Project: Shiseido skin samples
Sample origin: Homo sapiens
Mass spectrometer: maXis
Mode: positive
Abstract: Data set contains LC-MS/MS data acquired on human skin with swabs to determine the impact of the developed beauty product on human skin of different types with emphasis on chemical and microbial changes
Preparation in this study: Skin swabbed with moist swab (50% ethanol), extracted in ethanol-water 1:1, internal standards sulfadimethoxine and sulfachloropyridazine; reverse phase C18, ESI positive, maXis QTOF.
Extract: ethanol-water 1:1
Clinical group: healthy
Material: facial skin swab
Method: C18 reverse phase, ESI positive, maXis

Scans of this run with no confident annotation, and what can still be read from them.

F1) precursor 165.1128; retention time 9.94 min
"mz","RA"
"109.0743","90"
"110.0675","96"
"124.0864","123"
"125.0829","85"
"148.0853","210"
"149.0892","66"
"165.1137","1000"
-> Tentative composition C8H13N4+. (p = 0.52).
Peak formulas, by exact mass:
  109.0743 C6H9N2+
  124.0864 C6H10N3+
  125.0829 C5H9N4+
  148.0853 C8H10N3+
  165.1137 C8H13N4+ (precursor)

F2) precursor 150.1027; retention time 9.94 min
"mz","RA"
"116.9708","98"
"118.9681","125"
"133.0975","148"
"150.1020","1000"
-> Tentative composition C8H12N3+. A better scan would help confirm this.

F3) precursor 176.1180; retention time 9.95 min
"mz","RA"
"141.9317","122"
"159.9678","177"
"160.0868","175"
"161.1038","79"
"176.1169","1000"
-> Composition C10H14N3+; not identified further. A better scan would help confirm this.

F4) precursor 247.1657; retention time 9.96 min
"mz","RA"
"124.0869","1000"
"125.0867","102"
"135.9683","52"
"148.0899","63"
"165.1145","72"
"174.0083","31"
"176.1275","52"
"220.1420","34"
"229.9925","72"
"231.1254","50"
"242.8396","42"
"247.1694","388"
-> Tentative composition C12H19N6+. A better scan would help confirm this. (p = 0.87).
Peak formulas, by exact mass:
  124.0869 C6H10N3+
  165.1145 C8H13N4+
  247.1694 C12H19N6+ (precursor)

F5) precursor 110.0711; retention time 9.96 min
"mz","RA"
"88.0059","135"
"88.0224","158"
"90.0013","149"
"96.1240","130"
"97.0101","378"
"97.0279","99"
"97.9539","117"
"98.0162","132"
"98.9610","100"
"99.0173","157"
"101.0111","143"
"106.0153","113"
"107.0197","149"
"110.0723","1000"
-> Tentative composition C5H8N3+. A better scan would help confirm this. Much of the strong signal is not assigned to this ion.

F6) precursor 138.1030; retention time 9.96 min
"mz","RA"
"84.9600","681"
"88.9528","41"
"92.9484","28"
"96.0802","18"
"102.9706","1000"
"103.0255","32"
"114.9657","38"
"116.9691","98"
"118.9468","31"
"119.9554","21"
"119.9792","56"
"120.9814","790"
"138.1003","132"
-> Likely formula C7H11N3 ([M+H]+, ion C7H12N3+). Much of the strong signal is not assigned to this ion.

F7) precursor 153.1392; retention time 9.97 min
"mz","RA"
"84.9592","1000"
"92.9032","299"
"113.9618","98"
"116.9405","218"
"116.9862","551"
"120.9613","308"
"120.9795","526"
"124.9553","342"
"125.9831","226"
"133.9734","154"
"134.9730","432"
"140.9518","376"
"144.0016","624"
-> Tentative composition C9H17N2+. A better scan would help confirm this. Much of the strong signal is not assigned to this ion.

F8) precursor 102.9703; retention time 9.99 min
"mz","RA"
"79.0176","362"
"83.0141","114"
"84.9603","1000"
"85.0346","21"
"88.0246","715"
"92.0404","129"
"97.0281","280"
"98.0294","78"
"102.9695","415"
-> Mass differences fit H2O to 84.9603. Formula: undetermined. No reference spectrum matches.

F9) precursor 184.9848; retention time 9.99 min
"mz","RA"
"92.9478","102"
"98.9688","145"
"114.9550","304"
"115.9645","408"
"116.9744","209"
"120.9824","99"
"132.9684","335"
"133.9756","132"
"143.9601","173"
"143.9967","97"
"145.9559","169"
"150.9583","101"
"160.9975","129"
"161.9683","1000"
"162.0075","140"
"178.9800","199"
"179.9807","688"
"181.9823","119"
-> Reads as inorganic or metal-containing ion. A better scan would help confirm this. (p = 0.78)

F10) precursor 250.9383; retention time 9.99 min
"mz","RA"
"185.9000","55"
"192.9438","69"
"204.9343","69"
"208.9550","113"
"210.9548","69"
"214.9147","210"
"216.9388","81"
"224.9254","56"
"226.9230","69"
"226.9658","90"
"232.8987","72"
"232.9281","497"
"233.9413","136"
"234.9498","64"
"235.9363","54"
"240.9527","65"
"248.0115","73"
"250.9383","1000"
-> Tentative composition C4H5NaO7PS+. A better scan would help confirm this.

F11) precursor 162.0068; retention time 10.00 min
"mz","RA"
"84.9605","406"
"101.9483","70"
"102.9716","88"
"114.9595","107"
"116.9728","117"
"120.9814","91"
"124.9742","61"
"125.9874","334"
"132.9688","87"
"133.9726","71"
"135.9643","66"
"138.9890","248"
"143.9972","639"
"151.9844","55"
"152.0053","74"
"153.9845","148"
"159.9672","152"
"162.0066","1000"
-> Reads as inorganic or metal-containing ion. (p = 0.80)

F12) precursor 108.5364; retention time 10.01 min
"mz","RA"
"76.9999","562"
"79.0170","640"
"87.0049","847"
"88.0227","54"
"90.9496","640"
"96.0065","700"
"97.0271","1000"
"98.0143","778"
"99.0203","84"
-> Reads as inorganic or metal-containing ion. A better scan would help confirm this. (p = 0.76)

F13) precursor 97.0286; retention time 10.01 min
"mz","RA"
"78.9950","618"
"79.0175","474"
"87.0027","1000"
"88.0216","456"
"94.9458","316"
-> Tentative composition C5H5O2+. A better scan would help confirm this. Much of the strong signal is not assigned to this ion.

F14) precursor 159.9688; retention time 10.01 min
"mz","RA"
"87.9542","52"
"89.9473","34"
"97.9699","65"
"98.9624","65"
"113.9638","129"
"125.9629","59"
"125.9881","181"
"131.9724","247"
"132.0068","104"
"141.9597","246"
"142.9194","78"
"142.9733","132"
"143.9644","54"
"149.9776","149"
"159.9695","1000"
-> Reads as inorganic or metal-containing ion. A better scan would help confirm this. (p = 0.73)

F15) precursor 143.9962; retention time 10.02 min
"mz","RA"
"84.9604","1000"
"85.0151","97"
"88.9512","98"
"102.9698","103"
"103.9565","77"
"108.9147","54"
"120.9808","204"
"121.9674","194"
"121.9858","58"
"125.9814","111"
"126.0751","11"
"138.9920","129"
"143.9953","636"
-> Reads as inorganic or metal-containing ion. (p = 0.80)

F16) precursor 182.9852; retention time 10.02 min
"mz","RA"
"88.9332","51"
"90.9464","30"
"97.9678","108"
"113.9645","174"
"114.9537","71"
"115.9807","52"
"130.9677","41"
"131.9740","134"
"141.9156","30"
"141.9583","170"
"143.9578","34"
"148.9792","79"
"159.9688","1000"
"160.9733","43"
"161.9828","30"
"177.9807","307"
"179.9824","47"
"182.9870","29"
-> Reads as inorganic or metal-containing ion. (p = 0.80)
